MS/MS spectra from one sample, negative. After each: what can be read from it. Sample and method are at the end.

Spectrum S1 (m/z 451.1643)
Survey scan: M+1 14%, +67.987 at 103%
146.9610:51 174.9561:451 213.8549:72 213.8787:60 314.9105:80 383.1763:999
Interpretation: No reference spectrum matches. Tentative formulas, best first: C21H28N2O7P- (62% of fragment height). Observed at 181 s. Collision energy 25.

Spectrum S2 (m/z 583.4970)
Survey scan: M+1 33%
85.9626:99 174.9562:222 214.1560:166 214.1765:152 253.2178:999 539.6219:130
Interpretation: Tentative composition C35H67O6-. Observed at 181 s. Collision energy 25.

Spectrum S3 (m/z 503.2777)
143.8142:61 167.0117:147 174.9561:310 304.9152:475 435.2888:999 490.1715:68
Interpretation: Tentative composition C23H45NaO8P-. Another ion of the same compound would help confirm this. The spectrum may be mixed. Observed at 185 s. Collision energy 25.

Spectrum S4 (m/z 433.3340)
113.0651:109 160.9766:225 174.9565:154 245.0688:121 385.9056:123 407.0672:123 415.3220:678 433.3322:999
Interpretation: Tentative composition C27H45O4-. The spectrum may be mixed. Observed at 187 s. Collision energy 25.

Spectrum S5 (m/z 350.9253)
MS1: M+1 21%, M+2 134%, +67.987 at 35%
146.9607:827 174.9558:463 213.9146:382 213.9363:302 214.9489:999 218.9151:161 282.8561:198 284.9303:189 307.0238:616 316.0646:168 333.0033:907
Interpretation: Likely inorganic or metal-containing ion. Observed at 214 s. Collision energy 25.

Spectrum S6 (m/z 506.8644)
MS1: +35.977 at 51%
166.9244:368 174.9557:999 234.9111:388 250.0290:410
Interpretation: Likely inorganic or metal-containing ion. Observed at 214 s. Collision energy 25.

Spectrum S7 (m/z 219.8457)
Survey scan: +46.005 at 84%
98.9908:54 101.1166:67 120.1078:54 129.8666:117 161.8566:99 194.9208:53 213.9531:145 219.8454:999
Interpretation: Likely inorganic or metal-containing ion. Observed at 220 s. Collision energy 25.

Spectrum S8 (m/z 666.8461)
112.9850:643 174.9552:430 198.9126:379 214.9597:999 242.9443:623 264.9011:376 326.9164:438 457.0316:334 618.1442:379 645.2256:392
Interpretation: Likely inorganic or metal-containing ion. Observed at 222 s. Collision energy 25.

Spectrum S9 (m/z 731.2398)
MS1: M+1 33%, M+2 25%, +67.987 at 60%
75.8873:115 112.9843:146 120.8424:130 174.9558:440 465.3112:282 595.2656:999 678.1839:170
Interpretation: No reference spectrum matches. No confident formula. Observed at 224 s. Collision energy 25.

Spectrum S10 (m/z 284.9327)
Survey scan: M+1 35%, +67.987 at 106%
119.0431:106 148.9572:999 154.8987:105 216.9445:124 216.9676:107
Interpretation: Likely inorganic or metal-containing ion. Observed at 225 s. Collision energy 25.

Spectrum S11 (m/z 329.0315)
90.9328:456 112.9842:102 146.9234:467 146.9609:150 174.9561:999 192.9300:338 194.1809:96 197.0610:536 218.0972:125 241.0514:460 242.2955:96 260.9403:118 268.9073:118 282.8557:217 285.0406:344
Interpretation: Likely formula C16H10O8 ([M-H]-, ion C16H9O8-). Some main peaks are unassigned, so the spectrum may be mixed. The spectrum may be mixed. Observed at 237 s. Collision energy 25.

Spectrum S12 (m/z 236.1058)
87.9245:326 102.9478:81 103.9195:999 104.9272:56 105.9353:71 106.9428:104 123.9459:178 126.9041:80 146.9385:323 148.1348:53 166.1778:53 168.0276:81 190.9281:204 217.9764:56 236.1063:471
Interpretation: Likely inorganic or metal-containing ion. The spectrum may be mixed. Observed at 275 s. Collision energy 25.

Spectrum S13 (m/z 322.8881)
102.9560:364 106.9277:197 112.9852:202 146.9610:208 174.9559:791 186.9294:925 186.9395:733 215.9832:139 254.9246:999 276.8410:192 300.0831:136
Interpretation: Likely inorganic or metal-containing ion. The spectrum may be mixed. Observed at 280 s. Collision energy 25.

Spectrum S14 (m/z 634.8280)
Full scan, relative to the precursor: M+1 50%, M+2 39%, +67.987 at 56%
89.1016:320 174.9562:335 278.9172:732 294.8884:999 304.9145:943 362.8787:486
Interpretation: Likely inorganic or metal-containing ion. Observed at 286 s. Collision energy 25.

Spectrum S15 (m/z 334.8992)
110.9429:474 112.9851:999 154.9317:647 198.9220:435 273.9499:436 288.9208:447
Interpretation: Likely inorganic or metal-containing ion. Observed at 304 s. Collision energy 25.

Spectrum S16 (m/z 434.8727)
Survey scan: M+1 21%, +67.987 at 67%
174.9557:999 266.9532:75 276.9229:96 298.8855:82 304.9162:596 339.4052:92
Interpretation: Likely inorganic or metal-containing ion. Observed at 307 s. Collision energy 25.

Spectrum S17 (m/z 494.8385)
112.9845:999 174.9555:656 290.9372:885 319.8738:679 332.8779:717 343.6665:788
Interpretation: Likely inorganic or metal-containing ion. The spectrum may be mixed. Observed at 313 s. Collision energy 25.

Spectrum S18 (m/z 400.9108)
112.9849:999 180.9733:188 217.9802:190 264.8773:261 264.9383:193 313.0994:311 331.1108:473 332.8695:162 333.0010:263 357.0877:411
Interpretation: Likely inorganic or metal-containing ion. The spectrum may be mixed. Observed at 319 s. Collision energy 25.

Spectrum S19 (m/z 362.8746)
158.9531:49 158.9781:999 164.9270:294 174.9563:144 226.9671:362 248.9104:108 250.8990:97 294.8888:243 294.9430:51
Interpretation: Likely inorganic or metal-containing ion. The spectrum may be mixed. Observed at 322 s. Collision energy 25.

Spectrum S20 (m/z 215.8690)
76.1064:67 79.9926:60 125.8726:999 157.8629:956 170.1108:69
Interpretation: Likely inorganic or metal-containing ion. Observed at 324 s. Collision energy 25.

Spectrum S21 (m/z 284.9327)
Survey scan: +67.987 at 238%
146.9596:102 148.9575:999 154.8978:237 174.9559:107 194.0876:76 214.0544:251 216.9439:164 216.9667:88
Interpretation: Likely inorganic or metal-containing ion. Observed at 328 s. Collision energy 25.

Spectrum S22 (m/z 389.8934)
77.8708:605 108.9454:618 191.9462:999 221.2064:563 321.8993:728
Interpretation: Likely inorganic or metal-containing ion. Observed at 343 s. Collision energy 25.

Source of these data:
Organism or sample type: Homo sapiens
Mass spectrometer: ABI Sciex 6600 TripleTOF
Run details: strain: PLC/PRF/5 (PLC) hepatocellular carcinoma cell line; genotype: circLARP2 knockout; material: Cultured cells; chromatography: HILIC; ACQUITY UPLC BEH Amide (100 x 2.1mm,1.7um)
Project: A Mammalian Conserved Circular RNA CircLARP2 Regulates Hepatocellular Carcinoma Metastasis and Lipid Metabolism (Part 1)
